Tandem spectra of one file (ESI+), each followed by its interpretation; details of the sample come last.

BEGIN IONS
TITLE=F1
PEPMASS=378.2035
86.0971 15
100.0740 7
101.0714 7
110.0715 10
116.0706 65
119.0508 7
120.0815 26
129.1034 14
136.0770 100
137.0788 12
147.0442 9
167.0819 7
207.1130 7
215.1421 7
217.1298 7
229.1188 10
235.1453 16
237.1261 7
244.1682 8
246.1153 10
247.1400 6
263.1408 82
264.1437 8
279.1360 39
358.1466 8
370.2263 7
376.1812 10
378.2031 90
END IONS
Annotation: [M+H]+ of C19H27N3O5; a weak lead is Val-Tyr-Pro, CC(C)C(N)C(=O)NC(Cc1ccc(O)cc1)C(=O)N1CCCC1C(=O)O or something close to it. Likely class: Carboxylic acids and derivatives. Estimated probability 0.52. Eluted at 2.0 min.
Chance of each structure for C19H27N3O5 [M+H]+: Val-Tyr-Pro, CC(C)C(N)C(=O)NC(Cc1ccc(O)cc1)C(=O)N1CCCC1C(=O)O, p=0.13 | NCCCCC(=O)NC(Cc1ccc(O)cc1)C(=O)N1CCCC1C(=O)O (in silico), p=0.11 | Tyr-Val-Pro, CC(C)C(NC(=O)C(N)Cc1ccc(O)cc1)C(=O)N1CCCC1C(=O)O, p=0.07 | other, p=0.69
Peaks: m/z 378.2031 C19H28N3O5+ precursor | m/z 279.1360 C14H19N2O4+ loss of C5H9NO | m/z 263.1408 C14H19N2O3+ loss of C5H9NO2 | m/z 246.1153 C14H16NO3+ loss of C5H12N2O2 | m/z 237.1261 C12H17N2O3+ loss of C7H11NO2 | m/z 235.1453 C13H19N2O2+ loss of C6H9NO3 | m/z 229.1188 C10H17N2O4+ loss of C9H11NO | m/z 207.1130 C11H15N2O2+ loss of C8H13NO3 | m/z 167.0819 C8H11N2O2+ | m/z 147.0442 C9H7O2+ | m/z 136.0770 C8H10NO+ | m/z 129.1034 C6H13N2O+ | m/z 120.0815 C8H10N+ | m/z 119.0508 C8H7O+ | m/z 116.0706 C5H10NO2+ | m/z 110.0715 C5H8N3+ | m/z 101.0714 C4H9N2O+ | m/z 86.0971 C5H12N+

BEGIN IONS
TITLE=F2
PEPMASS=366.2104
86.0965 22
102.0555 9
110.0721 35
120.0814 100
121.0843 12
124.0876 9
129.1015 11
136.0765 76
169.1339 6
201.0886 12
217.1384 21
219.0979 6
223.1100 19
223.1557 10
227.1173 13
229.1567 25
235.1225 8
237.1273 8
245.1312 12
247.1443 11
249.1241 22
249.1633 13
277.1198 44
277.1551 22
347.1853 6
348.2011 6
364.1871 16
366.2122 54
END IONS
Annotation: By mass alone: 120.0814 C8H10N+, 102.0555 C4H8NO2+, 86.0965 C5H12N+. Formula: undetermined. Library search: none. Eluted at 2.0 min.

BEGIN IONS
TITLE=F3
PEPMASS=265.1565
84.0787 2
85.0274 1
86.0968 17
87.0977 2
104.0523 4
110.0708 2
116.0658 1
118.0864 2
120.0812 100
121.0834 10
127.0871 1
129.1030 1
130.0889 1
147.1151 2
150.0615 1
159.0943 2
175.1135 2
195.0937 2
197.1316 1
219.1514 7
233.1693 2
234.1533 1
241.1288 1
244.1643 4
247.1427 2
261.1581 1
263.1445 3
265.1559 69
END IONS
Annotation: Ion C14H21N2O3+, likely [M+H]+ of C14H20N2O3; structure open. A better scan would help confirm this. Estimated probability 0.78. Eluted at 2.0 min.
Peaks: m/z 265.1559 C14H21N2O3+ precursor | m/z 219.1514 C13H19N2O+ loss of CH2O2 | m/z 120.0812 C8H10N+ loss of C6H11NO3 | m/z 86.0968 C5H12N+ loss of C9H9NO3

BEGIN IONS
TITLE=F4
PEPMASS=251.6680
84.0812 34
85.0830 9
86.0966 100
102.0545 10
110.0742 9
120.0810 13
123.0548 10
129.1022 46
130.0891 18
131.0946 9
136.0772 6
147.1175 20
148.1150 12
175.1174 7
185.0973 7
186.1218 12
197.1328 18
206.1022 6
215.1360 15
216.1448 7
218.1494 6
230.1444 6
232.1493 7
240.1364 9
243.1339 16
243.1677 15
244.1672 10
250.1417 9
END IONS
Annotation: Formula: undetermined. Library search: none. Eluted at 2.0 min.

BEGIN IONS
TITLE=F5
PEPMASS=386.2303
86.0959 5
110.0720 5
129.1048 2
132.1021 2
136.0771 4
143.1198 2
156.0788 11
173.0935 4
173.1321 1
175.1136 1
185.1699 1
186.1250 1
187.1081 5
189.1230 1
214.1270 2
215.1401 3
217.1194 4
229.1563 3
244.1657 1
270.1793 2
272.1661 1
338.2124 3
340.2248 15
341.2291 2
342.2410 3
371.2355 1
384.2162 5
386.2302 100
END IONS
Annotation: Tentative composition C18H32N3O6+. Estimated probability 0.57. Eluted at 2.0 min.
Peaks: m/z 386.2302 C18H32N3O6+ precursor | m/z 342.2410 C17H32N3O4+ loss of CO2 | m/z 340.2248 C17H30N3O4+ loss of CH2O2 | m/z 272.1661 C17H22NO2+ loss of CH10N2O4 | m/z 244.1657 C11H22N3O3+ loss of C7H10O3 | m/z 229.1563 C11H21N2O3+ loss of C7H11NO3 | m/z 217.1194 C9H17N2O4+ loss of C9H15NO2 | m/z 215.1401 C10H19N2O3+ loss of C8H13NO3 | m/z 189.1230 C8H17N2O3+ loss of C10H15NO3 | m/z 187.1081 C8H15N2O3+ loss of C10H17NO3 | m/z 186.1250 C8H16N3O2+ | m/z 175.1136 C12H15O+ | m/z 173.1321 C13H17+ | m/z 173.0935 C7H13N2O3+ | m/z 143.1198 C7H15N2O+ | m/z 136.0771 C8H10NO+ | m/z 132.1021 C6H14NO2+ | m/z 110.0720 C5H8N3+ | m/z 86.0959 C5H12N+

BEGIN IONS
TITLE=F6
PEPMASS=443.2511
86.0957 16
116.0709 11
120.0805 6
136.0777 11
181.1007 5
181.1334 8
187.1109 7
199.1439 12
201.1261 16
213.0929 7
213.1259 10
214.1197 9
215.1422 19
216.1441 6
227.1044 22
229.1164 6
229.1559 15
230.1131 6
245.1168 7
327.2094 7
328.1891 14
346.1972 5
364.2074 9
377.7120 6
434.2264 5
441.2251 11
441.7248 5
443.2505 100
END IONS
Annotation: Ion C20H35N4O7+, likely [M+H]+ of C20H34N4O7; structure open. A better scan would help confirm this. Estimated probability 0.74. Eluted at 2.0 min.
Peaks: m/z 443.2505 C20H35N4O7+ precursor | m/z 364.2074 C15H30N3O7+ loss of C5H5N | m/z 346.1972 C15H28N3O6+ loss of C5H7NO | m/z 328.1891 C15H26N3O5+ loss of C5H9NO2 | m/z 230.1131 C9H16N3O4+ | m/z 229.1559 C11H21N2O3+ | m/z 229.1164 C5H17N4O6+ | m/z 227.1044 C10H15N2O4+ | m/z 214.1197 C9H16N3O3+ | m/z 213.1259 C10H17N2O3+ | m/z 213.0929 C14H13O2+ | m/z 201.1261 C9H17N2O3+ | m/z 199.1439 C10H19N2O2+ | m/z 181.1334 C10H17N2O+ | m/z 181.1007 C14H13+ | m/z 136.0777 C8H10NO+ | m/z 120.0805 C8H10N+ | m/z 116.0709 C5H10NO2+ | m/z 86.0957 C5H12N+

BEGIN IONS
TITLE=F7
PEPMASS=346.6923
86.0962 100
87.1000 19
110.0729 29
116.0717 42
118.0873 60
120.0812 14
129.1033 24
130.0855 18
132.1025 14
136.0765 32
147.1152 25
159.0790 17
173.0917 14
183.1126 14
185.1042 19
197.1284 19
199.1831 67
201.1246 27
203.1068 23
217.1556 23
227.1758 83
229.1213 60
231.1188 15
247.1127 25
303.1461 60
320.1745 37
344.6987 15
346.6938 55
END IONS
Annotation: By mass alone: 120.0812 C8H10N+, 118.0873 C5H12NO2+, 116.0717 C5H10NO2+, 86.0962 C5H12N+. Formula: undetermined. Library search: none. Eluted at 2.0 min.

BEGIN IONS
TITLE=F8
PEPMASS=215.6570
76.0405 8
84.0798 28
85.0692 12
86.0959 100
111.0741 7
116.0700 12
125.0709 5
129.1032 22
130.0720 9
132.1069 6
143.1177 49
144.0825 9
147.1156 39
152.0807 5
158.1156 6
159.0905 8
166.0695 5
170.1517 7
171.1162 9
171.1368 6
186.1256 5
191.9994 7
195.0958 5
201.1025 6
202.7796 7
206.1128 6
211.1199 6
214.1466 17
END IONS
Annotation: Formula: undetermined. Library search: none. Eluted at 2.0 min.

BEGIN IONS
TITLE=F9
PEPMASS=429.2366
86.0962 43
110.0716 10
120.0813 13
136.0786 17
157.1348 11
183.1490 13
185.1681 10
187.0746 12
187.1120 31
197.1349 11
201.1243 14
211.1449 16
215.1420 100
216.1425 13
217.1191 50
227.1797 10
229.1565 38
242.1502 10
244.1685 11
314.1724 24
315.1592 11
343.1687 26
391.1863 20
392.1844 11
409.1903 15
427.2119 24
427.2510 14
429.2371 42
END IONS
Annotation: Ion C19H33N4O7+, likely [M+H]+ of C19H32N4O7; structure open. A better scan would help confirm this. Estimated probability 0.88. Eluted at 2.1 min.
Chance of each structure for C19H32N4O7 [M+H]+: CC(C)C(N)C(=O)NC(CC(=O)O)C(=O)N1CCCC1C(=O)NC(C(=O)O)C(C)C (in silico), p=0.05 | CC(C)C(NC(=O)C1CCCN1C(=O)C(NC(=O)C(N)CC(=O)O)C(C)C)C(=O)O (in silico), p=0.05 | other, p=0.90
Peaks: m/z 429.2371 C19H33N4O7+ precursor | m/z 314.1724 C14H24N3O5+ loss of C5H9NO2 | m/z 242.1502 C11H20N3O3+ loss of C8H13NO4 | m/z 229.1565 C11H21N2O3+ | m/z 227.1797 C17H23+ | m/z 217.1191 C9H17N2O4+ | m/z 215.1420 C10H19N2O3+ | m/z 211.1449 C11H19N2O2+ | m/z 201.1243 C9H17N2O3+ | m/z 197.1349 C15H17+ | m/z 187.1120 C13H15O+ | m/z 183.1490 C10H19N2O+ | m/z 157.1348 C8H17N2O+ | m/z 120.0813 C8H10N+ | m/z 110.0716 C5H8N3+ | m/z 86.0962 C5H12N+

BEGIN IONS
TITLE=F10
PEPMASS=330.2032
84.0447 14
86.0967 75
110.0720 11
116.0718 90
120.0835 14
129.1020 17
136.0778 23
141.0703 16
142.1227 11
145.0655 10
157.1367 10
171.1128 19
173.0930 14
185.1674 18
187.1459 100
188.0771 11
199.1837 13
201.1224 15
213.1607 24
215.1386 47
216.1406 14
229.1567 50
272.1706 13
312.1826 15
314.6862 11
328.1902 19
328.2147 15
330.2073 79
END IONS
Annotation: Tentative composition C15H28N3O5+. Likely class: Carboxylic acids and derivatives. Estimated probability 0.59. Eluted at 2.1 min.
Chance of each structure for C15H27N3O5 [M+H]+: Ile-Thr-Pro, CCC(C)C(N)C(=O)NC(C(=O)N1CCCC1C(=O)O)C(C)O, p=0.15 | Thr-Ile-Pro, CCC(C)C(NC(=O)C(N)C(C)O)C(=O)N1CCCC1C(=O)O, p=0.10 | Thr-Leu-Pro, CC(C)CC(NC(=O)C(N)C(C)O)C(=O)N1CCCC1C(=O)O, p=0.08 | other, p=0.67
Peaks: m/z 330.2073 C15H28N3O5+ precursor | m/z 229.1567 C11H21N2O3+ loss of C4H7NO2 | m/z 215.1386 C10H19N2O3+ loss of C5H9NO2 | m/z 213.1607 C11H21N2O2+ loss of C4H7NO3 | m/z 187.1459 C9H19N2O2+ loss of C6H9NO3 | m/z 185.1674 C10H21N2O+ loss of C5H7NO4 | m/z 173.0930 C7H13N2O3+ loss of C8H15NO2 | m/z 171.1128 C8H15N2O2+ loss of C7H13NO3 | m/z 145.0655 C10H9O+ loss of C5H19N3O4 | m/z 142.1227 C8H16NO+ loss of C7H12N2O4 | m/z 141.0703 C11H9+ loss of C4H19N3O5 | m/z 136.0778 C8H10NO+ loss of C7H18N2O4 | m/z 129.1020 C6H13N2O+ | m/z 116.0718 C5H10NO2+ | m/z 110.0720 C5H8N3+ | m/z 86.0967 C5H12N+ | m/z 84.0447 C4H6NO+

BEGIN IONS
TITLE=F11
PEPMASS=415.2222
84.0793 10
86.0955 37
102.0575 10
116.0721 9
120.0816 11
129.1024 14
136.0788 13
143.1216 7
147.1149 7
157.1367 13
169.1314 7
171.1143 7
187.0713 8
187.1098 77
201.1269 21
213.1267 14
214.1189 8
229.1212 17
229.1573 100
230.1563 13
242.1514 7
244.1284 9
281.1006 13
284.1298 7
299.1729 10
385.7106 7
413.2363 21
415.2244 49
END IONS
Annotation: Ion C18H31N4O7+, likely [M+H]+ of C18H30N4O7; structure open. Likely class: Polypeptides. A better scan would help confirm this. Estimated probability 0.85. Eluted at 2.1 min.
Peaks: m/z 415.2244 C18H31N4O7+ precursor | m/z 299.1729 C13H23N4O4+ loss of C5H8O3 | m/z 284.1298 C17H18NO3+ loss of CH13N3O4 | m/z 244.1284 C10H18N3O4+ loss of C8H13NO3 | m/z 242.1514 C11H20N3O3+ loss of C7H11NO4 | m/z 230.1563 C15H20NO+ loss of C3H11N3O6 | m/z 229.1573 C11H21N2O3+ loss of C7H10N2O4 | m/z 229.1212 C10H17N2O4+ loss of C8H14N2O3 | m/z 214.1189 C9H16N3O3+ | m/z 187.1098 C8H15N2O3+ | m/z 187.0713 C7H11N2O4+ | m/z 171.1143 C8H15N2O2+ | m/z 147.1149 C6H15N2O2+ | m/z 129.1024 C6H13N2O+ | m/z 120.0816 C8H10N+ | m/z 116.0721 C5H10NO2+ | m/z 86.0955 C5H12N+

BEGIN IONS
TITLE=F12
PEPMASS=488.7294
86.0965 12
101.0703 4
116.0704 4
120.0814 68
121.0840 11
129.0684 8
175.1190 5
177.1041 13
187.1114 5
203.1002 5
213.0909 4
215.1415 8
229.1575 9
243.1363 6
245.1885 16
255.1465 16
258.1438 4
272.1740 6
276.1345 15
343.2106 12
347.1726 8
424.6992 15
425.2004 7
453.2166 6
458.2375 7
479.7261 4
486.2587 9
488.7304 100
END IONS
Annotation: By mass alone: 120.0814 C8H10N+, 116.0704 C5H10NO2+, 101.0703 C4H9N2O+, 86.0965 C5H12N+. Formula: undetermined. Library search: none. Eluted at 2.1 min.

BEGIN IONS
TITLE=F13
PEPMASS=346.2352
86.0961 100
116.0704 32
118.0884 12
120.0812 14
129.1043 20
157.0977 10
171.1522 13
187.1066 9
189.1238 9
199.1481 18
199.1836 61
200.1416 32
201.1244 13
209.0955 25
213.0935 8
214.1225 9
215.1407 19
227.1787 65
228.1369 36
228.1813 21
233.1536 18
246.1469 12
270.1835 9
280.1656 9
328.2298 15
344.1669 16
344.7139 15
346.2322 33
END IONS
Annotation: Tentative composition C16H32N3O5+. Estimated probability 0.57. Eluted at 2.1 min.
Chance of each structure for C16H31N3O5 [M+H]+: Ile-Ile-Thr, CCC(C)C(N)C(=O)NC(C(=O)NC(C(=O)O)C(C)O)C(C)CC, p=0.17 | Leu-Ile-Thr, CCC(C)C(NC(=O)C(N)CC(C)C)C(=O)NC(C(=O)O)C(C)O, p=0.07 | Leu-Leu-Thr, CC(C)CC(N)C(=O)NC(CC(C)C)C(=O)NC(C(=O)O)C(C)O, p=0.06 | Ile-Leu-Thr, CCC(C)C(N)C(=O)NC(CC(C)C)C(=O)NC(C(=O)O)C(C)O, p=0.04 | other, p=0.66
Peaks: m/z 346.2322 C16H32N3O5+ precursor | m/z 280.1656 C14H22N3O3+ loss of C2H10O2 | m/z 270.1835 C13H24N3O3+ loss of C3H8O2 | m/z 246.1469 C10H20N3O4+ loss of C6H12O | m/z 215.1407 C10H19N2O3+ loss of C6H13NO2 | m/z 214.1225 C14H16NO+ loss of C2H16N2O4 | m/z 201.1244 C9H17N2O3+ loss of C7H15NO2 | m/z 199.1481 C15H19+ loss of CH13N3O5 | m/z 189.1238 C8H17N2O3+ loss of C8H15NO2 | m/z 157.0977 C7H13N2O2+ loss of C9H19NO3 | m/z 129.1043 C6H13N2O+ | m/z 120.0812 C8H10N+ | m/z 116.0704 C5H10NO2+ | m/z 86.0961 C5H12N+

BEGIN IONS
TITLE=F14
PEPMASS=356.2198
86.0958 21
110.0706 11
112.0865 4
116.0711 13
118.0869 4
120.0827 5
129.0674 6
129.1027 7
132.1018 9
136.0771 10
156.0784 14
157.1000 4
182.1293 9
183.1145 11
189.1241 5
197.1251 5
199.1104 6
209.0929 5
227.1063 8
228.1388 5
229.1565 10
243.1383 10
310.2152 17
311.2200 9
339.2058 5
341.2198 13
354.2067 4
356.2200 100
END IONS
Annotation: Tentative composition C17H30N3O5+. This ion alone may not settle the call. Estimated probability 0.68. Eluted at 2.1 min.
Peaks: m/z 356.2200 C17H30N3O5+ precursor | m/z 310.2152 C16H28N3O3+ loss of CH2O2 | m/z 243.1383 C16H19O2+ loss of CH11N3O3 | m/z 229.1565 C11H21N2O3+ loss of C6H9NO2 | m/z 228.1388 C15H18NO+ loss of C2H12N2O4 | m/z 227.1063 C15H15O2+ loss of C2H15N3O3 | m/z 209.0929 C10H13N2O3+ loss of C7H17NO2 | m/z 199.1104 C9H15N2O3+ loss of C8H15NO2 | m/z 189.1241 C8H17N2O3+ loss of C9H13NO2 | m/z 183.1145 C9H15N2O2+ loss of C8H15NO3 | m/z 182.1293 C9H16N3O+ loss of C8H14O4 | m/z 156.0784 C6H10N3O2+ | m/z 136.0771 C8H10NO+ | m/z 132.1018 C6H14NO2+ | m/z 129.1027 C6H13N2O+ | m/z 129.0674 C5H9N2O2+ | m/z 120.0827 C8H10N+ | m/z 118.0869 C5H12NO2+ | m/z 116.0711 C5H10NO2+ | m/z 112.0865 C5H10N3+ | m/z 110.0706 C5H8N3+ | m/z 86.0958 C5H12N+

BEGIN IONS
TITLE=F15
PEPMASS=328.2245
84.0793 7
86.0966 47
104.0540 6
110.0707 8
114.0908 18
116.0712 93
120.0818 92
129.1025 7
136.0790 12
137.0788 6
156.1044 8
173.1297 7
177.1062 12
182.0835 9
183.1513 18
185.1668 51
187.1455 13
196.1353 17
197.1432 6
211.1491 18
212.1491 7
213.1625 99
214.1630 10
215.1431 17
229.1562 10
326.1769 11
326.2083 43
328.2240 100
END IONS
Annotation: [M+H]+ of C16H29N3O4; a weak lead is Ile-Val-Pro, CCC(C)C(N)C(=O)NC(C(=O)N1CCCC1C(=O)O)C(C)C or something close to it. Estimated probability 0.50. Eluted at 2.2 min.
Chance of each structure for C16H29N3O4 [M+H]+: Leu-Val-Pro, CC(C)CC(N)C(=O)NC(C(=O)N1CCCC1C(=O)O)C(C)C, p=0.06 | Ile-Val-Pro, CCC(C)C(N)C(=O)NC(C(=O)N1CCCC1C(=O)O)C(C)C, p=0.06 | other, p=0.88
Peaks: m/z 328.2240 C16H30N3O4+ precursor | m/z 229.1562 C11H21N2O3+ loss of C5H9NO | m/z 215.1431 C15H19O+ loss of CH11N3O3 | m/z 213.1625 C11H21N2O2+ loss of C5H9NO2 | m/z 196.1353 C11H18NO2+ loss of C5H12N2O2 | m/z 187.1455 C9H19N2O2+ loss of C7H11NO2 | m/z 185.1668 C10H21N2O+ loss of C6H9NO3 | m/z 183.1513 C10H19N2O+ loss of C6H11NO3 | m/z 182.0835 C9H12NO3+ loss of C7H18N2O | m/z 173.1297 C8H17N2O2+ loss of C8H13NO2 | m/z 129.1025 C6H13N2O+ loss of C10H17NO3 | m/z 120.0818 C8H10N+ | m/z 116.0712 C5H10NO2+ | m/z 114.0908 C6H12NO+ | m/z 110.0707 C5H8N3+ | m/z 86.0966 C5H12N+

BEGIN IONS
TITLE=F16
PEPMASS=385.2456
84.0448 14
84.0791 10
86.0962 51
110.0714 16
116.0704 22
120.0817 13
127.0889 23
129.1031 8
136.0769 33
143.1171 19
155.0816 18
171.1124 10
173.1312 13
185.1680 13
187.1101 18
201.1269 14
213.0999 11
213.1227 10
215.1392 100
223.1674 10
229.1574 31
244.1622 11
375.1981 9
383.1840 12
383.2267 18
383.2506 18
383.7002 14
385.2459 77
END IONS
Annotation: Ion C18H33N4O5+, likely [M+H]+ of C18H32N4O5; structure open. A better scan would help confirm this. Estimated probability 0.91. Eluted at 2.2 min.
Peaks: m/z 385.2459 C18H33N4O5+ precursor | m/z 229.1574 C11H21N2O3+ loss of C7H12N2O2 | m/z 223.1674 C9H23N2O4+ loss of C9H10N2O | m/z 215.1392 C10H19N2O3+ loss of C8H14N2O2 | m/z 213.1227 C10H17N2O3+ loss of C8H16N2O2 | m/z 213.0999 C8H13N4O3+ loss of C10H20O2 | m/z 187.1101 C8H15N2O3+ loss of C10H18N2O2 | m/z 171.1124 C8H15N2O2+ | m/z 155.0816 C7H11N2O2+ | m/z 136.0769 C8H10NO+ | m/z 129.1031 C6H13N2O+ | m/z 120.0817 C8H10N+ | m/z 116.0704 C5H10NO2+ | m/z 110.0714 C5H8N3+ | m/z 86.0962 C5H12N+ | m/z 84.0448 C4H6NO+

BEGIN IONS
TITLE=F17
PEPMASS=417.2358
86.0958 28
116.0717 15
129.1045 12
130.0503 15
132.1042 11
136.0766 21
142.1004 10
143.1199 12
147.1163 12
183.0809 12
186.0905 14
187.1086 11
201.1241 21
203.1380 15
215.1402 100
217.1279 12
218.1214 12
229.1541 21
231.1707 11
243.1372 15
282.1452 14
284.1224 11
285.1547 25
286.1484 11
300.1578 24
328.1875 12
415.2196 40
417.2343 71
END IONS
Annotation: Ion C18H33N4O7+, likely [M+H]+ of C18H32N4O7; structure open. Estimated probability 0.78. Eluted at 2.2 min.
Peaks: m/z 417.2343 C18H33N4O7+ precursor | m/z 328.1875 C15H26N3O5+ loss of C3H7NO2 | m/z 300.1578 C13H22N3O5+ loss of C5H11NO2 | m/z 282.1452 C13H20N3O4+ loss of C5H13NO3 | m/z 231.1707 C11H23N2O3+ loss of C7H10N2O4 | m/z 229.1541 C11H21N2O3+ loss of C7H12N2O4 | m/z 215.1402 C10H19N2O3+ | m/z 201.1241 C9H17N2O3+ | m/z 187.1086 C8H15N2O3+ | m/z 183.0809 C13H11O+ | m/z 147.1163 C11H15+ | m/z 143.1199 C7H15N2O+ | m/z 136.0766 C8H10NO+ | m/z 130.0503 C5H8NO3+ | m/z 116.0717 C5H10NO2+ | m/z 86.0958 C5H12N+

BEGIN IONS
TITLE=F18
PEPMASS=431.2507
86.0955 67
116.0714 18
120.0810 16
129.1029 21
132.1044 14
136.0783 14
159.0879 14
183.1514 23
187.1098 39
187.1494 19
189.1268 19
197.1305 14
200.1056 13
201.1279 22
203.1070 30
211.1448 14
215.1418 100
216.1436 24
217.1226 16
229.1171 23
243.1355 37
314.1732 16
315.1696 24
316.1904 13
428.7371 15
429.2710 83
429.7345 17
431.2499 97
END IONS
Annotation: Tentative composition C19H35N4O7+. This spectrum alone may not be enough to confirm it. Estimated probability 0.57. Eluted at 2.2 min.
Peaks: m/z 431.2499 C19H35N4O7+ precursor | m/z 316.1904 C14H26N3O5+ loss of C5H9NO2 | m/z 314.1732 C14H24N3O5+ loss of C5H11NO2 | m/z 243.1355 C11H19N2O4+ loss of C8H16N2O3 | m/z 229.1171 C5H17N4O6+ | m/z 217.1226 C14H17O2+ | m/z 215.1418 C10H19N2O3+ | m/z 211.1448 C11H19N2O2+ | m/z 203.1070 C13H15O2+ | m/z 201.1279 C14H17O+ | m/z 197.1305 C10H17N2O2+ | m/z 187.1494 C14H19+ | m/z 187.1098 C8H15N2O3+ | m/z 183.1514 C10H19N2O+ | m/z 159.0879 C5H11N4O2+ | m/z 129.1029 C6H13N2O+ | m/z 120.0810 C8H10N+ | m/z 116.0714 C5H10NO2+ | m/z 86.0955 C5H12N+

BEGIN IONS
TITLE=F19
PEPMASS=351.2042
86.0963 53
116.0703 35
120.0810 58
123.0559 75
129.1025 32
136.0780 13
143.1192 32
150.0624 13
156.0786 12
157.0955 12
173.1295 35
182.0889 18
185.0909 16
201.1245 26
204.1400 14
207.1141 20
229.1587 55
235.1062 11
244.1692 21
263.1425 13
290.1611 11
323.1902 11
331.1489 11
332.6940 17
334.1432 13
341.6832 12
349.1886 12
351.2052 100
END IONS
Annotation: Ion C17H27N4O4+, likely [M+H]+ of C17H26N4O4; structure open. Likely class: Carboxylic acids and derivatives. A better scan would help confirm this. Estimated probability 0.88. Eluted at 2.2 min.
Peaks: m/z 351.2052 C17H27N4O4+ precursor | m/z 207.1141 C11H15N2O2+ loss of C6H12N2O2 | m/z 204.1400 C13H18NO+ loss of C4H9N3O3 | m/z 201.1245 C9H17N2O3+ loss of C8H10N2O | m/z 173.1295 C8H17N2O2+ loss of C9H10N2O2 | m/z 156.0786 C6H10N3O2+ loss of C11H17NO2 | m/z 143.1192 C7H15N2O+ | m/z 129.1025 C6H13N2O+ | m/z 123.0559 C6H7N2O+ | m/z 120.0810 C8H10N+ | m/z 116.0703 C5H10NO2+ | m/z 86.0963 C5H12N+

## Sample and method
Source: Mus musculus
Acquired on: maXis
Study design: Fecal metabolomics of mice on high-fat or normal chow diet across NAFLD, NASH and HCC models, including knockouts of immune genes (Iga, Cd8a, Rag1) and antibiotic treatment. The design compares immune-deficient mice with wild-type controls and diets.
Genotype: Cd8a knockout
Extract: ethanol-water (9:1)
Time: 11 months
Antibiotics: none
Method: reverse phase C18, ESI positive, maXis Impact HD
Material: feces
Strain: C57Bl/6
Treatment: high-fat diet
Health: obese, CD8KO
Dataset: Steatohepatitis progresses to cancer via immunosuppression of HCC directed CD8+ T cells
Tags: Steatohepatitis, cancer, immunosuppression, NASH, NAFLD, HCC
